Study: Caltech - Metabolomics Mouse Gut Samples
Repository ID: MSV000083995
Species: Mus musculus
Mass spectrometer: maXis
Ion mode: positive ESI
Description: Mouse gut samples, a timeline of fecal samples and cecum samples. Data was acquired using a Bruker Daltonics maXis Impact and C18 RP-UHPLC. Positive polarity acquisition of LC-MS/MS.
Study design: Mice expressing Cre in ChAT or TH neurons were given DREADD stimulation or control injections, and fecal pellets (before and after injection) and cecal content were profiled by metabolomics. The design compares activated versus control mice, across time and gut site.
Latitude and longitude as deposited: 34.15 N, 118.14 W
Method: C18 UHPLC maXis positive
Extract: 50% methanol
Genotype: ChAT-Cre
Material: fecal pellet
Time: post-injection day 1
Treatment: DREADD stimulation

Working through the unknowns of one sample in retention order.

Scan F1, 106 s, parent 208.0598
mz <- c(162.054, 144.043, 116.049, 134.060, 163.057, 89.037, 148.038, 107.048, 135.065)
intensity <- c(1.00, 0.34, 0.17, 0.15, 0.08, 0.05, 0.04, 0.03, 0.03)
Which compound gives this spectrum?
Mass differences fit CH2O2 to 162.054, CH2O2 + H2O to 144.043, C2H2O3 to 134.060. Small ions: 116.049 C8H6N+.

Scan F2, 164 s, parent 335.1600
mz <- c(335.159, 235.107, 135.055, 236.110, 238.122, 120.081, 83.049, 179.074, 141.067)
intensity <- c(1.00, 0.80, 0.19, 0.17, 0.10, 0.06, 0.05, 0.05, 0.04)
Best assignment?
Tentative formulas, best first: C17H23N2O5+, score 0.73. The first would be C17H22N2O5 as [M+H]+. Assuming C17H23N2O5+: fragment formulas: 238.122 C16H16NO+, 235.107 C12H15N2O3+, 135.055 C7H7N2O+, 120.081 C8H10N+, 83.049 C5H7O+.

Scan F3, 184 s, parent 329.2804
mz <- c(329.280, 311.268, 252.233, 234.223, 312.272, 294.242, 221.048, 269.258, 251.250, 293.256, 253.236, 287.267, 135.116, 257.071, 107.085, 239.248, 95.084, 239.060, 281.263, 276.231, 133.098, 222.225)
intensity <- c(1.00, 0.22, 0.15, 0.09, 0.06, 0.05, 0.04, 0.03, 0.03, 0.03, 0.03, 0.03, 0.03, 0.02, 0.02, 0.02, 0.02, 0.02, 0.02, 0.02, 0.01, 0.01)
label <- c("precursor", "C18H35N2O2+ (loss of H2O)", "C16H30NO+ (loss of C2H7NO2)", NA, NA, "C18H32NO2+ (loss of H2O + NH3)", NA, "C16H33N2O+ (loss of C2H4O2)", NA, NA, NA, NA, "C10H15+", NA, "C8H11+", "C15H31N2+ (loss of C3H6O3)", NA, NA, NA, "C18H30NO+ (loss of 2 H2O + NH3)", "C5H13N2O2+", NA)
Best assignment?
Tentative composition C18H37N2O3+. This scan alone may not settle the call. Confidence 0.79.
Chance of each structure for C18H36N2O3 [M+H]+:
- CCCCCCCCC(O)CC(=O)NCCCCCNC(C)=O (in silico) 0.05
- CCCCCCCCCC(O)CC(=O)NCCCCNC(C)=O (in silico) 0.05
- other 0.90

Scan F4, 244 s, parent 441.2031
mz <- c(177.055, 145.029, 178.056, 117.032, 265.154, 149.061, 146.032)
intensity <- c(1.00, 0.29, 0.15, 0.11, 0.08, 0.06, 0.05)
label <- c("C10H9O3+ feruloyl acylium", NA, NA, NA, "C14H21N2O3+ (piece *NCCCCNC(=O)C=Cc1ccc(O)c(OC)c1)", NA, NA)
Identity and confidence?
[M+H]+ of C24H28N2O6, probably Diferuloyl putrescine, COc1cc(C=CC(=O)NCCCCNC(=O)C=Cc2ccc(O)c(OC)c2)ccc1O. Likely class: Cinnamic acids and derivatives. Confidence 0.85.
Chance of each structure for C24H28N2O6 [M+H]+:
- Diferuloyl putrescine, COc1cc(C=CC(=O)NCCCCNC(=O)C=Cc2ccc(O)c(OC)c2)ccc1O 0.85
- other 0.15

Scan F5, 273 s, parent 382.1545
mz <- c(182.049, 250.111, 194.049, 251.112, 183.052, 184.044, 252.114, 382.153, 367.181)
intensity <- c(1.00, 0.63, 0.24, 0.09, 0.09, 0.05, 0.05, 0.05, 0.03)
label <- c("C6H8N5S+", "C11H16N5S+ (piece *n1cnc2c(NCC=C(C)C)nc(SC)nc21)", "C7H8N5S+", NA, NA, NA, NA, "precursor", NA)
What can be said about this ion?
[M+H]+ of C16H23N5O4S, probably CSc1nc(NCC=C(C)C)c2ncn(C3OC(CO)C(O)C3O)c2n1. Likely class: Purine nucleosides. Confidence 0.74.
Chance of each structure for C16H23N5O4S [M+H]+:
- CSc1nc(NCC=C(C)C)c2ncn(C3OC(CO)C(O)C3O)c2n1 0.74
- other 0.26

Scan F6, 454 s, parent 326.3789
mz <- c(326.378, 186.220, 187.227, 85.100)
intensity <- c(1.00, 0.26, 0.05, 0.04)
label <- c("precursor", "C12H28N+", NA, NA)
What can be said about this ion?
[M]+ of C22H48N; a weak lead is Didecyl-dimethylammonium, CCCCCCCCCC[N+](C)(C)CCCCCCCCCC or something close to it. Likely class: Organonitrogen compounds. Confidence 0.66.
Chance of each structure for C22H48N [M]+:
- Didecyl-dimethylammonium, CCCCCCCCCC[N+](C)(C)CCCCCCCCCC 0.66
- other 0.34

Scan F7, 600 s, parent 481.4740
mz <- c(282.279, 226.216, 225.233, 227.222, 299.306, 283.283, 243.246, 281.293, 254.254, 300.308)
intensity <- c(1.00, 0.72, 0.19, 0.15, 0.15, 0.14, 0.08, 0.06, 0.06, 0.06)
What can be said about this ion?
Tentative formulas, best first: C30H61N2O2+, score 0.29.
